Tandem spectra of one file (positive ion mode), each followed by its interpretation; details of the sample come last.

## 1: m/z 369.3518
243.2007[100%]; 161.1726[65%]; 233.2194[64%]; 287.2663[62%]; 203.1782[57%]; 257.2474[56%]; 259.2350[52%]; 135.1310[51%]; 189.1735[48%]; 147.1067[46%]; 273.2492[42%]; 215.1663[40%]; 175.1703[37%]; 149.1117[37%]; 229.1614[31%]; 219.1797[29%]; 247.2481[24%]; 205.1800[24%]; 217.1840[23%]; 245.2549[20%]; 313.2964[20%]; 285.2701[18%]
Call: Composition C27H45+; not identified further. A better scan would help confirm this. Much of the strong signal is not assigned to this ion. Elutes at 1714 s.

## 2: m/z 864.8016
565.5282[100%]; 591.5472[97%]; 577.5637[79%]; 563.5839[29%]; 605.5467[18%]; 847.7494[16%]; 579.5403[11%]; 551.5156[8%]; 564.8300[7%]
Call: Composition C54H106NO6+; not identified further. A better scan would help confirm this. Elutes at 1710 s.

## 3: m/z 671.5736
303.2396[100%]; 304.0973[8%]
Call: Composition C45H76NaO2+; not identified further. A better scan would help confirm this. Much of the strong signal is not assigned to this ion. Elutes at 1708 s.

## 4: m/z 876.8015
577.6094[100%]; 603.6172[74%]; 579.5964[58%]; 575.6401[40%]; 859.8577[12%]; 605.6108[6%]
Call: Best ion formula, uncertain: C55H106NO6+. A better scan would help confirm this. Elutes at 1703 s.

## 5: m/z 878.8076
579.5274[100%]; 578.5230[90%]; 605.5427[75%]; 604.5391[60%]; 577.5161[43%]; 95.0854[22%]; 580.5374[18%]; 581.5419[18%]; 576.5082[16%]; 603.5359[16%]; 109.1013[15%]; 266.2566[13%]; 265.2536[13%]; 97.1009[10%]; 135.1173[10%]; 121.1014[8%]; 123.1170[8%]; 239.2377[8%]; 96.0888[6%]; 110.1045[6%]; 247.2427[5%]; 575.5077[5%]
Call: Best ion formula, uncertain: C55H106NO6+. What was isolated is the M+2 isotope of that ion. Elutes at 1696 s.

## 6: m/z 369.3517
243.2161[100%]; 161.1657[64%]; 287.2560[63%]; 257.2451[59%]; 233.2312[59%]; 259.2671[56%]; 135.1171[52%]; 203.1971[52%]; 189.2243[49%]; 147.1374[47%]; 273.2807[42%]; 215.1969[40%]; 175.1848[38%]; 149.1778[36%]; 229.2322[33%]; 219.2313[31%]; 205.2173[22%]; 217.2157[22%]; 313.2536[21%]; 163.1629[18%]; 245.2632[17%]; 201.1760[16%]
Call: Best ion formula, uncertain: C27H45+. A better scan would help confirm this. Much of the strong signal is not assigned to this ion. Elutes at 1705 s.

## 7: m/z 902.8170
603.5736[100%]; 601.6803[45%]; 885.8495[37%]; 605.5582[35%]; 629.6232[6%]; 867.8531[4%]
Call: Best ion formula, uncertain: C57H108NO6+. A better scan would help confirm this. Elutes at 1695 s.

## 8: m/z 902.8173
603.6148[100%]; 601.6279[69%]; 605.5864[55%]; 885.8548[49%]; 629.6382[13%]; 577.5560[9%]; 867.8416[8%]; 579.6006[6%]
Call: Best ion formula, uncertain: C57H108NO6+. A better scan would help confirm this. Elutes at 1703 s.

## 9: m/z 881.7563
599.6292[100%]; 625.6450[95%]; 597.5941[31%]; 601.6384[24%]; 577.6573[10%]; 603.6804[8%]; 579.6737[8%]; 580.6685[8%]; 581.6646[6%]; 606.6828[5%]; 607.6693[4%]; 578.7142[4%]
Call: Composition C55H102NaO6+; not identified further. A better scan would help confirm this. Elutes at 1697 s.

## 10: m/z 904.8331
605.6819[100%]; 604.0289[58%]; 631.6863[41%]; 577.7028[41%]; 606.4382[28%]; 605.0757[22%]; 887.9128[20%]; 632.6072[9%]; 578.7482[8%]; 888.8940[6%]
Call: Best ion formula, uncertain: C57H110NO6+. Elutes at 1719 s.

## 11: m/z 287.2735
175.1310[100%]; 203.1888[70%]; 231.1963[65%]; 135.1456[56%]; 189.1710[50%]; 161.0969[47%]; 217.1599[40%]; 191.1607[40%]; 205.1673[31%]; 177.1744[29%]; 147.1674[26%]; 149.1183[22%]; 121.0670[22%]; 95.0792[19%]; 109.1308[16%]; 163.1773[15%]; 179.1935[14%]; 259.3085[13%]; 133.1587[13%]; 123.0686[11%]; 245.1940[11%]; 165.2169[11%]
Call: Composition C21H35+; not identified further. A better scan would help confirm this. Much of the strong signal is not assigned to this ion. Elutes at 1715 s.

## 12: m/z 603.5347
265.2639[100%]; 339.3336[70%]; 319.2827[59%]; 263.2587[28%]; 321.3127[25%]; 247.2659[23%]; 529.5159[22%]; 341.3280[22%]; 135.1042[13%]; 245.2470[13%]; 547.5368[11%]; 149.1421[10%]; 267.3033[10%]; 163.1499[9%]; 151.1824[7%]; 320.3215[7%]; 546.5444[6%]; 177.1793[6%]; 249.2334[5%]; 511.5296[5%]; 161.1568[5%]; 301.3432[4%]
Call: Best ion formula, uncertain: C39H71O4+. A better scan would help confirm this. Elutes at 1699 s.

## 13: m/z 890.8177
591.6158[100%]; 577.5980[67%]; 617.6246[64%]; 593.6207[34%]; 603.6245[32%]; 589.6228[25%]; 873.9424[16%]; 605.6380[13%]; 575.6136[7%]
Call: Best ion formula, uncertain: C56H108NO6+. Elutes at 1719 s.

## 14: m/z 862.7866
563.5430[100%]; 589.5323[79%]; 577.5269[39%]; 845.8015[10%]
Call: Best ion formula, uncertain: C54H104NO6+. Elutes at 1706 s.

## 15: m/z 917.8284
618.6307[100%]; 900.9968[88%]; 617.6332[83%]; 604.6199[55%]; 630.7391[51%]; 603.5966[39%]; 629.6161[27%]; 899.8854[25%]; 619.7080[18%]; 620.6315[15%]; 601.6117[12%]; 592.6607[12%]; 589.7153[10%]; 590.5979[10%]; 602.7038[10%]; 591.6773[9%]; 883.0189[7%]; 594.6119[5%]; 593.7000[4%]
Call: Best ion formula, uncertain: C57H109N2O6+. Another ion of the same compound would help confirm this. Elutes at 1700 s.

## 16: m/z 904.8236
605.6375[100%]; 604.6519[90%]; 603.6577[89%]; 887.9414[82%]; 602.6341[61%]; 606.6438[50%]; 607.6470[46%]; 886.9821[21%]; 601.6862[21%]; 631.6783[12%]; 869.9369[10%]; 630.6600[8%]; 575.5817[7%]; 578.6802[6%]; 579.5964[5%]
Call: Composition C57H108NO6+; not identified further. What was isolated is the M+2 isotope of that ion. Elutes at 1699 s.

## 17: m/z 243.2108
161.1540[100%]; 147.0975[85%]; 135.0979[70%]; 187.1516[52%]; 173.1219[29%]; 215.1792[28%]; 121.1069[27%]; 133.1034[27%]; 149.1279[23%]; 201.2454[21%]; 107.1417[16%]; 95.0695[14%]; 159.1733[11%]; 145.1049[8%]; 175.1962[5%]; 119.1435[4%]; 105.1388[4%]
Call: Composition C18H27+; not identified further. A better scan would help confirm this. Much of the strong signal is not assigned to this ion. Elutes at 1712 s.

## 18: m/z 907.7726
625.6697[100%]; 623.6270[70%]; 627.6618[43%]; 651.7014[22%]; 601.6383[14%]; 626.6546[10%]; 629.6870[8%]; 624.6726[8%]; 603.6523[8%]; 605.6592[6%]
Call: Composition C57H104NaO6+; not identified further. A better scan would help confirm this. Elutes at 1706 s.

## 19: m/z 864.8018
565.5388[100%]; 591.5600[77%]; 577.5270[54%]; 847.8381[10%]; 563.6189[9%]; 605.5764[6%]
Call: Composition C54H106NO6+; not identified further. A better scan would help confirm this. Elutes at 1701 s.

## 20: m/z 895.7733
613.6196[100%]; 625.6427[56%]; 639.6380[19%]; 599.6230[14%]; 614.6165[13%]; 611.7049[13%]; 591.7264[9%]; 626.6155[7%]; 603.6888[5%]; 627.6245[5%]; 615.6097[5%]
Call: Composition C56H104NaO6+; not identified further. A better scan would help confirm this. Elutes at 1706 s.

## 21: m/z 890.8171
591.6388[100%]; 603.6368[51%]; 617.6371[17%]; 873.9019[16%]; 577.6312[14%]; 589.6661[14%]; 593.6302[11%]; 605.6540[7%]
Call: Composition C56H108NO6+; not identified further. A better scan would help confirm this. Elutes at 1710 s.

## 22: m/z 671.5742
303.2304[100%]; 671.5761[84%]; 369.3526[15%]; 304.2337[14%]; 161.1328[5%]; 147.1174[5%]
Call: Tentatively the lipid CE 18:2 (C45H76O2, [M+Na]+). Confidence 0.57. Elutes at 1716 s.
Peak assignments: 147.1174: C11H15+; 161.1328: C12H17+; 303.2304: C18H32NaO2+; 369.3526: C27H45+; 671.5761: precursor

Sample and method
Organism: Homo sapiens
Acquired on: LTQ Velos ETD
Sample: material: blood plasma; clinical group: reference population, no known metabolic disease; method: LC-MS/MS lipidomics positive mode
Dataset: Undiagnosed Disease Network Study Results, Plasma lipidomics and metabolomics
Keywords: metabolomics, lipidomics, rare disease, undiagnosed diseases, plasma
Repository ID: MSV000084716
